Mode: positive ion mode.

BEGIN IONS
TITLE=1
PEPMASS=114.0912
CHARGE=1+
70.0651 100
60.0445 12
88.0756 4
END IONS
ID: Ion C6H12NO+, likely [M+H]+ of C6H11NO; structure open. Estimated probability 0.79. RT = 2.1 min.
Fragment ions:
60.0445 C2H6NO+
70.0651 C4H8N+
88.0756 C4H10NO+
Candidates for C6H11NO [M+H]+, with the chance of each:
0.20 2,4,5-trimethyl-2,5-dihydro-1,3-oxazole, CC1=NC(C)OC1C
0.80 not listed

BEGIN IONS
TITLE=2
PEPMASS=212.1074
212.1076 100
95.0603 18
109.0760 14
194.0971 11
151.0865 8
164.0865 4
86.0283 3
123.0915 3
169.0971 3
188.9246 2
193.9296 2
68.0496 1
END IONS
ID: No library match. No formula scored well. Precursor loses H2O to 194.0971. RT = 2.1 min

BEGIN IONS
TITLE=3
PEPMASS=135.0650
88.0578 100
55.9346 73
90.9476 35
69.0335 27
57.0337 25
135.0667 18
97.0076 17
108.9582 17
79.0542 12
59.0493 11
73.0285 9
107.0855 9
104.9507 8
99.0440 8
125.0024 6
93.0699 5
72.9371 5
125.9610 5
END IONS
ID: Ion C5H11O4+, likely [M+H]+ of C5H10O4; structure open. Much of the strong signal is not assigned to this ion. RT = 2.1 min

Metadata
Organism: Komagataella phaffii
Mass spectrometer: Q Exactive HF
Study design: Untargeted LC-MS/MS metabolomics of the yeast Komagataella phaffii measured in positive ion mode on a reverse phase column. The runs are three replicate injections with no treatment groups.
Method: reverse phase, positive mode, DDA, Q Exactive HF
Data set: Komagataella phaffii metabolites RP ACN
Tags: yeast, RP, metabolites
